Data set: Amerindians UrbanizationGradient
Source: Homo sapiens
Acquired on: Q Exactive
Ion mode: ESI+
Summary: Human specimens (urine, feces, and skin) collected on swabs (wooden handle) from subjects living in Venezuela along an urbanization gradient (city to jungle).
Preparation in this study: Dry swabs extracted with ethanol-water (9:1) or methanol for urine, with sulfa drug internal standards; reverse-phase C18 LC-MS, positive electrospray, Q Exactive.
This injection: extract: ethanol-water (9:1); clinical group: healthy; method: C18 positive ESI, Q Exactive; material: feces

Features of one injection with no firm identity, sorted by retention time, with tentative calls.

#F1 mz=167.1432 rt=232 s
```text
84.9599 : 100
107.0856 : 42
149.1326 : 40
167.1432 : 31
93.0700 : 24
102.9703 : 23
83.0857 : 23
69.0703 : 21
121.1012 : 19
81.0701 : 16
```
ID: Ion formula C11H19O+; adduct and structure open. Confidence 1.00.
Peak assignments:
  69.0703 C5H9+ loss of C6H10O
  81.0701 C6H9+ loss of C5H10O
  83.0857 C6H11+ loss of C5H8O
  93.0700 C7H9+ loss of C4H10O
  107.0856 C8H11+ loss of C3H8O
  149.1326 C11H17+ loss of H2O
  167.1432 precursor

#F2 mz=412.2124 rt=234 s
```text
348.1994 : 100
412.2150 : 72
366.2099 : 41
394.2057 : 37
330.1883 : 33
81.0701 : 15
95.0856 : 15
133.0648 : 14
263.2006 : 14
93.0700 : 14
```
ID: Best ion formula, uncertain: C24H30NO5+.

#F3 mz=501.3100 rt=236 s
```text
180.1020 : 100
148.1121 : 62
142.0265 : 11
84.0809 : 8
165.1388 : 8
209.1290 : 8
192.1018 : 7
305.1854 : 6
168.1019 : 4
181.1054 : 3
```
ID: By mass alone: 165.1388 C10H17N2+, 148.1121 C10H14N+, 84.0809 C5H10N+. Tentative formulas, best first: C32H41N2O3+ 0.13.

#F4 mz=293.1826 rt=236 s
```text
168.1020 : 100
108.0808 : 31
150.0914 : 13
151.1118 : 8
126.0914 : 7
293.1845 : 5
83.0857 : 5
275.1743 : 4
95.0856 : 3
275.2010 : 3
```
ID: Best ion formula, uncertain: C11H25N4O5+. May be an in-source fragment. Confidence 0.89.
Peak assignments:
  83.0857 C6H11+
  108.0808 C7H10N+
  126.0914 C7H12NO+
  150.0914 C9H12NO+
  168.1020 C9H14NO2+
  293.1845 precursor

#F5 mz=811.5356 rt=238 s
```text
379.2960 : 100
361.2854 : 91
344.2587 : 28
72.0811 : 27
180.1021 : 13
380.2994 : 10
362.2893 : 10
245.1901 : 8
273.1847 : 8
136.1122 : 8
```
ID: By mass alone: 136.1122 C9H14N+, 72.0811 C4H10N+.

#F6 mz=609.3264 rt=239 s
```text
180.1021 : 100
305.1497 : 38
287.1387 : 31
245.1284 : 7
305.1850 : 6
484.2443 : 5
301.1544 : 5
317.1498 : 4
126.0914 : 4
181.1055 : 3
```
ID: Likely formula C33H44N4O7 ([M+H]+, ion C33H45N4O7+). Confidence 0.72.
Chance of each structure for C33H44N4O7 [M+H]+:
  CCC1=C(C)C(Cc2[nH]c(Cc3[nH]c(CC4NC(=O)C(C)=C4CCO)c(C)c3CCC(=O)O)c(CCC(=O)O)c2C)NC1=O: 13%
  not listed: 87%
Peak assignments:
  180.1021 C10H14NO2+
  245.1284 C14H17N2O2+
  287.1387 C16H19N2O3+
  301.1544 C17H21N2O3+
  305.1497 C16H21N2O4+
  305.1850 C17H25N2O3+
  317.1498 C17H21N2O4+
  484.2443 C26H34N3O6+

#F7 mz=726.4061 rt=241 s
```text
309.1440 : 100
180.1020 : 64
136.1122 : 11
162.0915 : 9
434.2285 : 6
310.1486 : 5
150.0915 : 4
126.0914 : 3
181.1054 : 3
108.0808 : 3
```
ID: By mass alone: 136.1122 C9H14N+. Tentative formulas, best first: C37H60NO13+ 0.23.

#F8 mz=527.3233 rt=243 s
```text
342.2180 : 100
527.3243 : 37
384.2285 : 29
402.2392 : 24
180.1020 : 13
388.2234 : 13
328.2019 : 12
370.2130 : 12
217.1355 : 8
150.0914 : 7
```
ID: Tentative formulas, best first: C29H43N4O5+ 0.19.

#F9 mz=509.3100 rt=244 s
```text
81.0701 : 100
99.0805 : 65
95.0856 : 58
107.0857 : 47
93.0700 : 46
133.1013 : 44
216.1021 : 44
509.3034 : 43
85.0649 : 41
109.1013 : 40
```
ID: By mass alone: 109.1013 C8H13+, 107.0857 C8H11+, 95.0856 C7H11+, 93.0700 C7H9+, 81.0701 C6H9+.

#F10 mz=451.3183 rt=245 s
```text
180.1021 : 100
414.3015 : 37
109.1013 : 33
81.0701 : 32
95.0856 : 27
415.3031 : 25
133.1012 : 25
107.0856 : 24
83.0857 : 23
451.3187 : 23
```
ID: By mass alone: 109.1013 C8H13+, 107.0856 C8H11+, 95.0856 C7H11+, 83.0857 C6H11+, 81.0701 C6H9+.

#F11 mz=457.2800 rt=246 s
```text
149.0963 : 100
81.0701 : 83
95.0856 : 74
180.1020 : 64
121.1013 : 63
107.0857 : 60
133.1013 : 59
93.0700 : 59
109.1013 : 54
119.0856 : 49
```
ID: Tentative formulas, best first: C24H41O8+ 0.57. If C24H41O8+: fragment formulas: 149.0963 C10H13O+, 119.0856 C9H11+, 109.1013 C8H13+, 107.0857 C8H11+, 95.0856 C7H11+, 93.0700 C7H9+, 81.0701 C6H9+.

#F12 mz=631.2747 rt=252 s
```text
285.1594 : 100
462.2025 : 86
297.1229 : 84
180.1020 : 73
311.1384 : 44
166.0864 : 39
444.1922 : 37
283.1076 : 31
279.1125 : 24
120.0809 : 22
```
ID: By mass alone: 120.0809 C8H10N+.

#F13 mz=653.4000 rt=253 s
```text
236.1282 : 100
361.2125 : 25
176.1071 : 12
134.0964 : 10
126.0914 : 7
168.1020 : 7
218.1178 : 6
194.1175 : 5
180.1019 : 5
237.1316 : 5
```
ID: By mass alone: 134.0964 C9H12N+. Tentative formulas, best first: C34H57N2O10+ 0.09.

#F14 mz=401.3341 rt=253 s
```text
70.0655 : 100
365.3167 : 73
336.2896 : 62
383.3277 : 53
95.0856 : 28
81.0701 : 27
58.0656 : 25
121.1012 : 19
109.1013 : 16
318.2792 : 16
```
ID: By mass alone: 109.1013 C8H13+, 95.0856 C7H11+, 81.0701 C6H9+, 70.0655 C4H8N+, 58.0656 C3H8N+.

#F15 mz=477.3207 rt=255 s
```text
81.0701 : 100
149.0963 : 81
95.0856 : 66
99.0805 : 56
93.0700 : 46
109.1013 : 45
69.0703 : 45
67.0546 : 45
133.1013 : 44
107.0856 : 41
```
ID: Best ion formula, uncertain: C28H45O6+. Another ion of the same compound would help confirm this. Confidence 0.85.
Peak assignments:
  67.0546 C5H7+
  69.0703 C5H9+
  81.0701 C6H9+
  93.0700 C7H9+
  95.0856 C7H11+
  99.0805 C6H11O+
  107.0856 C8H11+
  109.1013 C8H13+
  149.0963 C10H13O+
